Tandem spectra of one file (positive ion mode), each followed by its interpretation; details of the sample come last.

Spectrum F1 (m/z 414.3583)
strong (>30%): 132.1020 [C6H14NO2+] 414.3581 [C24H48NO4+ (precursor)] 83.0493 [C5H7O+] 123.0805 [C8H11O+] 107.0856 [C8H11+] 109.1013 [C8H13+] 396.1939 95.0856 [C7H11+] 309.2792 [C20H37O2+] 140.1071 [C8H14NO+] 133.0417
medium (5-30%): 163.1118 [C11H15O+] 179.1432 [C12H19O+] 161.0960 [C11H13O+]
Interpretation: Ion formula probably C24H48NO4+. Likely class: Fatty Acyls. Eluted at 10.1 min.

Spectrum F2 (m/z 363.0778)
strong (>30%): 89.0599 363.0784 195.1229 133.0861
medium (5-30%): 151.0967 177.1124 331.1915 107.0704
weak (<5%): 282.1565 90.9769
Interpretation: Small ions: 151.0967 C6H15O4+, 133.0861 C6H13O3+, 107.0704 C4H11O3+, 89.0599 C4H9O2+. Commonly read as 133.0861 (polyethylene glycol unit), 89.0599 (polyethylene glycol unit), though other structures fit. Tentative formulas, best first: C10H19O14+ (score 0.23, explains 73%). Eluted at 10.5 min.

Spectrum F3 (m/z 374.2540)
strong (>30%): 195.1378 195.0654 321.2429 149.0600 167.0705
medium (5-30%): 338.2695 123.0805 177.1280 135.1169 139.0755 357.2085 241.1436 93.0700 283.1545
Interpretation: Small ions: 167.0705 C9H11O3+, 139.0755 C8H11O2+, 135.1169 C10H15+, 123.0805 C8H11O+, 93.0700 C7H9+. Eluted at 10.6 min.

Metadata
Source given for the study: Ocean Environmental Samples
Mass spectrometer: Q Exactive
Study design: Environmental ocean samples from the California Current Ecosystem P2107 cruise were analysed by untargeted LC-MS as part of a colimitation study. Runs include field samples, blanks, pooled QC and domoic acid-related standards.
Run details: method: Q Exactive
Project: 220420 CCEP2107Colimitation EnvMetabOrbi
